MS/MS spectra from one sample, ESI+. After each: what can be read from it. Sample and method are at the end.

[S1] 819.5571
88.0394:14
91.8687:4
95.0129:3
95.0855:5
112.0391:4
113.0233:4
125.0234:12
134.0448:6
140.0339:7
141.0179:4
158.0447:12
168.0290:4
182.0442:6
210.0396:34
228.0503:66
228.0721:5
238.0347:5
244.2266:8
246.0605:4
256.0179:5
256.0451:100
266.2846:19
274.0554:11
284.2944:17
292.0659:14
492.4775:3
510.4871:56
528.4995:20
Small ions: 140.0339 C6H6NO3+, 125.0234 C6H5O3+, 95.0855 C7H11+, 88.0394 C3H6NO2+. Retention 496 s.

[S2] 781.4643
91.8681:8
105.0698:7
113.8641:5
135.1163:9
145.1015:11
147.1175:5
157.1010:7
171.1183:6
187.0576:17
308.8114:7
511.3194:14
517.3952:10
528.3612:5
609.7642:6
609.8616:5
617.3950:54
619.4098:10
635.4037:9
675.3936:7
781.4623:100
Mass differences fit C6H10O4 to 635.4037, C6H10O5 to 619.4098. Small ions: 157.1010 C12H13+, 147.1175 C11H15+, 145.1015 C11H13+, 135.1163 C10H15+, 105.0698 C8H9+. Retention 456 s.

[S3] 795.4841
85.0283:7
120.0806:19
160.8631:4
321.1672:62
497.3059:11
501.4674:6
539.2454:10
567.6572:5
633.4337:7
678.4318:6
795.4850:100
Mass differences fit C6H10O5 to 633.4337. Small ions: 120.0806 C8H10N+, 85.0283 C4H5O2+. Retention 474 s.

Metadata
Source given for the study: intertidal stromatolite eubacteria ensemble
Acquired on: Q Exactive
Preparation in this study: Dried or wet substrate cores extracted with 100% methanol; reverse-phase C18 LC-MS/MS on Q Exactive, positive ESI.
Study design: Stromatolite substrate cores from an intertidal barrage pool were sampled in triplicate at flagged sites over two days, with a few samples from a second site. The study profiles metabolites by depth in the core and by pool region, paired with water DOM samples.
Sample: setting: Middle of pool; material: stromatolite substrate core; method: C18 reverse phase, positive ESI, Q Exactive; time: day 2; core depth: middle; extract: methanol (100%)
Dataset: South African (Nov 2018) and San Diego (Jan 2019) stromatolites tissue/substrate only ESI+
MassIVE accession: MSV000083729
